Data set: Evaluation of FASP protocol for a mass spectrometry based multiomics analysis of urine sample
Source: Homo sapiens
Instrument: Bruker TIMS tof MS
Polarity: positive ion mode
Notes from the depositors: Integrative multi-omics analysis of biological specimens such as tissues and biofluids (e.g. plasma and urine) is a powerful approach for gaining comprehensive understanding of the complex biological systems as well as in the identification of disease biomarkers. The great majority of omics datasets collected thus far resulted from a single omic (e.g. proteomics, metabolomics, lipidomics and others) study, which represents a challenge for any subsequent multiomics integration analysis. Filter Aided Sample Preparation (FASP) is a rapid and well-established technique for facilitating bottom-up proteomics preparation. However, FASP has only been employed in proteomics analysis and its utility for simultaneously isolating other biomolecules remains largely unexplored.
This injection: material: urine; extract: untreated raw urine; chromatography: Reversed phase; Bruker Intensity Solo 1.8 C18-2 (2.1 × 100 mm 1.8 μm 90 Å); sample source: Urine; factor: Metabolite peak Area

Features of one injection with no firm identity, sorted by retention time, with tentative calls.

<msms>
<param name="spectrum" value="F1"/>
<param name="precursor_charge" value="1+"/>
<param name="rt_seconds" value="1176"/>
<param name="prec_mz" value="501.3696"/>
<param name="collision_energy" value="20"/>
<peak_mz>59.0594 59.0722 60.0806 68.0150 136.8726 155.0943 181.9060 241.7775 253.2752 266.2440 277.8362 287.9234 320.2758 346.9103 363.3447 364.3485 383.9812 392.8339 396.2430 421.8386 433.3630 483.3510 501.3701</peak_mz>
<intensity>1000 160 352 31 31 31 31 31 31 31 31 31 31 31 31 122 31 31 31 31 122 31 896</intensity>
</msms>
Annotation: By mass alone: 60.0806 C3H10N+, 59.0594 C2H7N2+.

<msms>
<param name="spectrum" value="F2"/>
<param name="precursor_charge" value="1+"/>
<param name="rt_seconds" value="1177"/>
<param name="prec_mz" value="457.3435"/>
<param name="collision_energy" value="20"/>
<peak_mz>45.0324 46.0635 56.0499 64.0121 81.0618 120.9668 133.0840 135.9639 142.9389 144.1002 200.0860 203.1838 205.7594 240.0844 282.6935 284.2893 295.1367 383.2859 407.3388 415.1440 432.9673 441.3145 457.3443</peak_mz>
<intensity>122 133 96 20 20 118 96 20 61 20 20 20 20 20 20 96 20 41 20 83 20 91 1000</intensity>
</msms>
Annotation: By mass alone: 56.0499 C3H6N+, 46.0635 C2H8N+, 45.0324 C2H5O+.

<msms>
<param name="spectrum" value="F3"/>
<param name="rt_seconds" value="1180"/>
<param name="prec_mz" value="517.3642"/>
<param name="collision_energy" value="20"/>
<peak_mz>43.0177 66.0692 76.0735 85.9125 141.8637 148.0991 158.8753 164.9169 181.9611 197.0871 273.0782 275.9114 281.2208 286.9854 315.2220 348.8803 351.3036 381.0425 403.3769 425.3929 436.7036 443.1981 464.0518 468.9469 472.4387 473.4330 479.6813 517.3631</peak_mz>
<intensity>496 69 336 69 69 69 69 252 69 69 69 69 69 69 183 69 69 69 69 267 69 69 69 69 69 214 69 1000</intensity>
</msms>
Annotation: Formula candidates: C27H53N2O5S+ (48% of fragment height). By mass alone: 76.0735 C3H10NO+, 43.0177 C2H3O+.

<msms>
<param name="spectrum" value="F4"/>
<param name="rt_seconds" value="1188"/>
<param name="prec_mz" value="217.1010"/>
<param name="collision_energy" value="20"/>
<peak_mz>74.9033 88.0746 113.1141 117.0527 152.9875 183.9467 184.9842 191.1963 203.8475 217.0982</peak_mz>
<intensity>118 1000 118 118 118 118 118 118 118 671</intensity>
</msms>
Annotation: By mass alone: 88.0746 C4H10NO+.

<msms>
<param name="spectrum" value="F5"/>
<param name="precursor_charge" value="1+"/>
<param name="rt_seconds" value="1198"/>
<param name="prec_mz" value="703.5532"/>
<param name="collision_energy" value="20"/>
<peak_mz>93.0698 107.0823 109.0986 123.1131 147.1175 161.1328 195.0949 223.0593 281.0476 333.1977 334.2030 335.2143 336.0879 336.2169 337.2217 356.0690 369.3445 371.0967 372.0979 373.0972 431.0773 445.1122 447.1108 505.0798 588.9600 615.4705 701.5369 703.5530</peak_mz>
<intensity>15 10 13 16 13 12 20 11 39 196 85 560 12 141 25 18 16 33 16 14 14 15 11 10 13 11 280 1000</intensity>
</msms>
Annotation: Ion formula probably C45H76NaO4+. This scan alone may not settle the call.

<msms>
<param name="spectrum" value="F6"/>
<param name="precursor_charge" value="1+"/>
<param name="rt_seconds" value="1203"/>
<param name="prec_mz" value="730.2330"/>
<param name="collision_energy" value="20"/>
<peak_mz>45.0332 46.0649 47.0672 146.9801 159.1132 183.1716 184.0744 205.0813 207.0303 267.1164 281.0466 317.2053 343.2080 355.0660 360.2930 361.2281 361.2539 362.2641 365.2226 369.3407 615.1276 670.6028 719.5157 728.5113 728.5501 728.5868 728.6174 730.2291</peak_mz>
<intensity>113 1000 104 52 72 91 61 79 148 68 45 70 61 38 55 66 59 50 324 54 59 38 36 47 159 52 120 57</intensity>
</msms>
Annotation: By mass alone: 46.0649 C2H8N+, 45.0332 C2H5O+. The spectrum may be mixed.

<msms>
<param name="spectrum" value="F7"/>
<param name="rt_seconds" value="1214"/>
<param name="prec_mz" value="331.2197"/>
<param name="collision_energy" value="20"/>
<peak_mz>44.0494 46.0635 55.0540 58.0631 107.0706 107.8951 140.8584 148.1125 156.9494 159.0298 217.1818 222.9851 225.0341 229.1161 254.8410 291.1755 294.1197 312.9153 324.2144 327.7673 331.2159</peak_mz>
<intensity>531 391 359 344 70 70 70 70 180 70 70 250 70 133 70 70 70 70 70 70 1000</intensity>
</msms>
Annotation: Formula candidates: C16H31N2O5+ (54% of fragment height). By mass alone: 58.0631 C3H8N+, 55.0540 C4H7+, 46.0635 C2H8N+, 44.0494 C2H6N+.

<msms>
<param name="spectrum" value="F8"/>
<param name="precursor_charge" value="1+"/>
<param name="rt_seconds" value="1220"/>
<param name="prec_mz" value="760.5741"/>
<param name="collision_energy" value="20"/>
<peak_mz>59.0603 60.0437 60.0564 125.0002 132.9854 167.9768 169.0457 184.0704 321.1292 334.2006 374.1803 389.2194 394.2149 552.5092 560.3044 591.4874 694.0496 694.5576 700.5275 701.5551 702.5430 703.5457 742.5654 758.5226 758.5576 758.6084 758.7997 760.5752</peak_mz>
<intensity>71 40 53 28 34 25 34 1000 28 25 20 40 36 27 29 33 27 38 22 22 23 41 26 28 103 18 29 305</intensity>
<ion>"" "" "" "" "" "" "" "C5H15NO4P+" "" "" "" "" "" "" "" "" "" "" "" "" "" "" "" "" "" "" "" "C42H83NO8P+ precursor"</ion>
</msms>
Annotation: Ion formula probably C42H83NO8P+.

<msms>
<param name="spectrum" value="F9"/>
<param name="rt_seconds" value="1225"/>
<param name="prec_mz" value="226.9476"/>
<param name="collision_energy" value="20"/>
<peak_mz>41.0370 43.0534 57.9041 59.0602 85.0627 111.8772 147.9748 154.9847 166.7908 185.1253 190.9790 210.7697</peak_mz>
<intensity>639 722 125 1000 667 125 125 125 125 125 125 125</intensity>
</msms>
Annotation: Not annotated.

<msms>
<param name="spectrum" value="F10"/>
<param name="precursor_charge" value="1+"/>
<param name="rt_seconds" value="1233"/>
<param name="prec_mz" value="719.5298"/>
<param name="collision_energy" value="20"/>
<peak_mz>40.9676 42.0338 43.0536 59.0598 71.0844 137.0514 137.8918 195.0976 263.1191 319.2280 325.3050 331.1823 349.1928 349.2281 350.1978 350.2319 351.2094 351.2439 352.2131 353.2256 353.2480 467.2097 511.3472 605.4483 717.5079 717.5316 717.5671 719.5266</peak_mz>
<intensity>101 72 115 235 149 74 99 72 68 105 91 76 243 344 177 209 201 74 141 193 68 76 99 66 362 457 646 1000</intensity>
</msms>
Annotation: By mass alone: 71.0844 C5H11+, 59.0598 C2H7N2+, 43.0536 C3H7+, 42.0338 C2H4N+.

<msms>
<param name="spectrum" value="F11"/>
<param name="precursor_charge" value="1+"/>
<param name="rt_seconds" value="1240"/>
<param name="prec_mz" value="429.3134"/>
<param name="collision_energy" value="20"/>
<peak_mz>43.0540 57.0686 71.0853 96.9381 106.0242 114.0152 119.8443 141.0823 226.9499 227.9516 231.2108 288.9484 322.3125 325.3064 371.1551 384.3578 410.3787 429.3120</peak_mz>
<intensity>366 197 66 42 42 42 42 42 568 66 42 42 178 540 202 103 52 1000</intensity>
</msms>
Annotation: By mass alone: 71.0853 C5H11+, 57.0686 C4H9+, 43.0540 C3H7+.

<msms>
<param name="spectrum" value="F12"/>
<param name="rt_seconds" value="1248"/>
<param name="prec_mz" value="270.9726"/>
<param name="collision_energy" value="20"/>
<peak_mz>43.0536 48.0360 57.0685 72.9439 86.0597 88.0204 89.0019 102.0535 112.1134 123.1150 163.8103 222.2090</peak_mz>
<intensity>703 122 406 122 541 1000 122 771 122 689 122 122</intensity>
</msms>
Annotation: By mass alone: 57.0685 C4H9+, 43.0536 C3H7+.

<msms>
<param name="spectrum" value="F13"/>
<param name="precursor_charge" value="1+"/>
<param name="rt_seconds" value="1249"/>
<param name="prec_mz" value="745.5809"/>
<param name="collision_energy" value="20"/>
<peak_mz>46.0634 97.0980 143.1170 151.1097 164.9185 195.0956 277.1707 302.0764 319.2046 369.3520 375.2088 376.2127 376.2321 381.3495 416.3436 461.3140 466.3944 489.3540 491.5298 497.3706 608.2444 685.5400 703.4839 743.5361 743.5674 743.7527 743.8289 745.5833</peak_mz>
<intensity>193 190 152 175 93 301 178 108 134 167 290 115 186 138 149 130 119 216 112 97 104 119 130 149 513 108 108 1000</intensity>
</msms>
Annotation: Formula candidates: C41H82N2O7P+ (86% of fragment height). By mass alone: 46.0634 C2H8N+.

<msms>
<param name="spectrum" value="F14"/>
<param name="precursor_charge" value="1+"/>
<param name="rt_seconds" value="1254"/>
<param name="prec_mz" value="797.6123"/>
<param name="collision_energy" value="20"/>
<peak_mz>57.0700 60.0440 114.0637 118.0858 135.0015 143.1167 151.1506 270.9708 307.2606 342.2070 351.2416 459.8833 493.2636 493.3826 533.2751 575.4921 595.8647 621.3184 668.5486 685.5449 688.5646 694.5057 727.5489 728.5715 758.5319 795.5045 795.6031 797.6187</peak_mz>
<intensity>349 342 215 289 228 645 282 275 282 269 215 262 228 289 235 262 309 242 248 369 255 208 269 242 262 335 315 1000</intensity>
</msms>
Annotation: By mass alone: 118.0858 C5H12NO2+, 114.0637 C4H8N3O+, 60.0440 C2H6NO+, 57.0700 C4H9+. The spectrum may be mixed.

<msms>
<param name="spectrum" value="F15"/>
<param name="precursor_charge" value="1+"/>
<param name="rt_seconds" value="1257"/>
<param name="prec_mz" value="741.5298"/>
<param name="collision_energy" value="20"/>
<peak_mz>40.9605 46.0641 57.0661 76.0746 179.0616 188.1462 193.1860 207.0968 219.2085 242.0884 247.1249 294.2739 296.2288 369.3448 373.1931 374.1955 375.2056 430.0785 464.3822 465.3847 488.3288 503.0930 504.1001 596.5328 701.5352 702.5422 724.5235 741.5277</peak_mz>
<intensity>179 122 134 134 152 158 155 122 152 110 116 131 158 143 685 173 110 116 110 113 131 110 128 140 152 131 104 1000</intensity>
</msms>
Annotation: By mass alone: 76.0746 C3H10NO+, 46.0641 C2H8N+.

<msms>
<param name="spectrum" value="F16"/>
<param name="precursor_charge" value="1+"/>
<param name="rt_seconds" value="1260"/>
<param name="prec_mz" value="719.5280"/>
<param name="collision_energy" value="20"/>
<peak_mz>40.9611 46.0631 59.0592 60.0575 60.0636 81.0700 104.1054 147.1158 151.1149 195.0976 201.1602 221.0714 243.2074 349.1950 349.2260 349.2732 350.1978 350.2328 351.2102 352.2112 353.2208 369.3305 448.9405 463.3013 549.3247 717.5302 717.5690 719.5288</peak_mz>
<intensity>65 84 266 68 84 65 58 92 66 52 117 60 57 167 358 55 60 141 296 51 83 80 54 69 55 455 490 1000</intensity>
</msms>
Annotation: By mass alone: 104.1054 C5H14NO+, 81.0700 C6H9+, 59.0592 C2H7N2+, 46.0631 C2H8N+.

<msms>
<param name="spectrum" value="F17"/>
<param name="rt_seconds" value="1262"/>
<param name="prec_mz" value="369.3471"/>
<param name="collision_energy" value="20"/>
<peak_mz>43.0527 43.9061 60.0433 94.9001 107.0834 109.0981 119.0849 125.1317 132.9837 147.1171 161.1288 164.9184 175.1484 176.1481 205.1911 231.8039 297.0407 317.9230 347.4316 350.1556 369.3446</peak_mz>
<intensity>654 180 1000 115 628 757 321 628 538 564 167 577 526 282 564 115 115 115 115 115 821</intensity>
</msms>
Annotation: By mass alone: 125.1317 C9H17+, 60.0433 C2H6NO+, 43.0527 C3H7+.

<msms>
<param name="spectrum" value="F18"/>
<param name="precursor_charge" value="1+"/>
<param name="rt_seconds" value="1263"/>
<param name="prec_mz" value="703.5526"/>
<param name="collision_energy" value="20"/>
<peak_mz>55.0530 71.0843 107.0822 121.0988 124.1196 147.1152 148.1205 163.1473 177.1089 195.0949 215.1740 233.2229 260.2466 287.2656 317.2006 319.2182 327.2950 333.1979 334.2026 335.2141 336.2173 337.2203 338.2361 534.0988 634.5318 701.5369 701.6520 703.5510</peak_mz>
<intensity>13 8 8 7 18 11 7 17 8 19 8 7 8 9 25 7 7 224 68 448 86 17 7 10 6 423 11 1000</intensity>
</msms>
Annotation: Ion formula probably C45H76NaO4+. This scan alone may not settle the call.

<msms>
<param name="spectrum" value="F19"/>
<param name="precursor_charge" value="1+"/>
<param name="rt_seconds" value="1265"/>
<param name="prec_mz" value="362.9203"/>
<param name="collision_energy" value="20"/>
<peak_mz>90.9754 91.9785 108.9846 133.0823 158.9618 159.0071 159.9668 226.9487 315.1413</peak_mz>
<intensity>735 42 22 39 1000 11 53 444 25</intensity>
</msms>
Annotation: Likely salt cluster ion: C5H5O10Na6+.
